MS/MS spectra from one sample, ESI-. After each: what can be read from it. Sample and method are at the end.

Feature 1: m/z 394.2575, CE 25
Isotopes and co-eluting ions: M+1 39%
326.2699 999 (C19H36NO3- (CHNaO2 lost))
88.0393 129
394.2573 117 (precursor)
228.0122 33
301.2190 25
376.1301 21
Annotation?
Tentatively Ala-C16:0, CCCCCCCCCCCCCCCC(=O)NC(C)C(=O)O or a related isomer (C19H37NO3, [M-H+HCOONa]-). Another ion of the same compound would help confirm this. Confidence 0.60. RT = 162 s

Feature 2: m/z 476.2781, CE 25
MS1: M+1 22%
281.2484 999 (C18H33O2-)
196.0374 95 (C5H11NO5P-)
214.0483 21
Best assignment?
Probably LPE 18:2, C23H44NO7P, as [M-H]-. Confidence 0.86. RT = 163 s

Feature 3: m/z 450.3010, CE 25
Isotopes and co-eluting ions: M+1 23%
450.3009 999 (precursor)
164.0710 387 (C9H10NO2-)
196.0379 59
147.0444 56 (C9H7O2-)
253.2173 24 (C16H29O2-)
279.2332 23 (C18H31O2-)
140.0112 22
253.2537 13
226.7594 12
259.2434 12
301.2336 9
Identity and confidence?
A weak lead: FA 20:4 amide of phenylalanine, C29H41NO3, [M-H]-. Confidence 0.58. RT = 164 s

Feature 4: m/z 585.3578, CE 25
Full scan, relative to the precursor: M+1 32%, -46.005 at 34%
277.1225 999
279.2316 122
146.0813 85 (C6H12NO3-)
217.1185 56 (C9H17N2O4-)
259.1119 54
130.0325 46 (C5H8NOS-)
338.2514 40
539.3573 31
147.0596 23
453.2818 23
229.0964 22
568.6776 21
128.0709 20
Annotation?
Tentative composition C30H53N2O7S-. Confidence 0.63. RT = 164 s

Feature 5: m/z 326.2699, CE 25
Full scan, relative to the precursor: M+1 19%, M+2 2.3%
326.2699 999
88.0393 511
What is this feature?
Tentative composition C19H36NO3-. RT = 164 s

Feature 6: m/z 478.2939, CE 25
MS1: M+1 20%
283.2640 999 (C18H35O2-)
196.0374 43 (C5H11NO5P-)
255.2328 43 (C16H31O2-)
214.0480 27
Annotation?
Tentative composition C23H45NO7P-. Likely class: Glycerophospholipids. This scan alone may not settle the call. Confidence 0.70. RT = 165 s

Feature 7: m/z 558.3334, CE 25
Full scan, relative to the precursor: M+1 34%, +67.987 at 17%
508.3406 999
283.2643 881 (C18H35O2-)
301.2293 192
224.0704 65
508.4247 60
558.3262 37 (precursor)
298.3183 32
110.9526 29
212.7718 28
181.9542 27
What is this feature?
The ion is C26H54ClNO7P-. Likely class: Glycerophospholipids. Confidence 0.97. RT = 166 s

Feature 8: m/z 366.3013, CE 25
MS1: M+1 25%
366.3014 999 (precursor)
130.0865 436 (C6H12NO2-)
322.3104 34 (C21H40NO- (CO2 lost))
102.0552 9
Which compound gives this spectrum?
C22H40NO3-; most likely C22H41NO3 as [M-H]-. No structure assigned. Likely class: Carboxylic acids and derivatives. Confidence 0.88. RT = 167 s

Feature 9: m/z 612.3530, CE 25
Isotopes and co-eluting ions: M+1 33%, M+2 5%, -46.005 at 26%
480.3094 999 (C23H47NO7P-)
612.3523 803 (precursor)
283.2644 762 (C18H35O2-)
268.0589 129 (C8H15NO7P-)
522.3196 92 (C25H49NO8P- (C3H6O3 lost))
196.0375 73 (C5H11NO5P-)
152.9951 73 (C3H6O5P-)
552.3185 67
327.2321 54 (C22H31O2-)
89.0232 44
Which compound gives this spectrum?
Tentative composition C28H55NO11P-. Another ion of the same compound would help confirm this. Confidence 0.68. RT = 167 s

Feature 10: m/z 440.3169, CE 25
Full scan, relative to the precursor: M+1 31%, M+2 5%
130.0863 999 (C6H12NO2-)
440.3170 922 (precursor)
128.1074 28
Identity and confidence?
A weak lead: FA 22:6 amide of leucine, C28H43NO3, [M-H]-. This scan alone may not settle the call. Confidence 0.60. RT = 167 s

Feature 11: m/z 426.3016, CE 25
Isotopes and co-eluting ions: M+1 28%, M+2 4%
426.3016 999 (precursor)
164.0709 440 (C9H10NO2-)
147.0444 70 (C9H7O2-)
382.3115 35 (C26H40NO- (CO2 lost))
278.2495 25 (C18H32NO-)
290.2484 24 (C19H32NO-)
91.0543 22 (C7H7-)
227.1775 10
Best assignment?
A weak lead: FA 18:2 amide of phenylalanine, C27H41NO3, [M-H]-. Confidence 0.59. RT = 168 s

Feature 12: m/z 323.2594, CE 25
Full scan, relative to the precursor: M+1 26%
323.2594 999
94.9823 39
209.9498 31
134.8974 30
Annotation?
Tentative composition C20H35O3-. This scan alone may not settle the call. RT = 169 s

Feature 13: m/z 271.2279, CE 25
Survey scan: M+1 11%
271.2278 999 (precursor)
225.2221 113 (C15H29O- (CH2O2 lost))
226.8574 7
Annotation?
The ion is C16H31O3-. Likely class: Fatty Acyls. This scan alone may not settle the call. Confidence 0.98. RT = 170 s

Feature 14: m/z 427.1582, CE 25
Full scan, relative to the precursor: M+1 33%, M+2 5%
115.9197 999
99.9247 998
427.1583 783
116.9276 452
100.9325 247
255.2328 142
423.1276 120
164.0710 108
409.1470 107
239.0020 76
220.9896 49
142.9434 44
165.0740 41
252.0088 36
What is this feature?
Reads as iron adduct ion (FeC15H35N2O6S-). Confidence 0.59. RT = 171 s

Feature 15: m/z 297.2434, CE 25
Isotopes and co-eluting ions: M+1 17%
297.2434 999 (precursor)
251.2379 87 (C17H31O- (CH2O2 lost))
226.9766 6
Annotation?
The ion is C18H33O3-. Likely class: Fatty Acyls. This scan alone may not settle the call. Confidence 0.98. RT = 171 s

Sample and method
Mass spectrometer: Thermo Q Exactive Plus Orbitrap
Method: negative mode, reversed phase C18
Run type: pooled QC
This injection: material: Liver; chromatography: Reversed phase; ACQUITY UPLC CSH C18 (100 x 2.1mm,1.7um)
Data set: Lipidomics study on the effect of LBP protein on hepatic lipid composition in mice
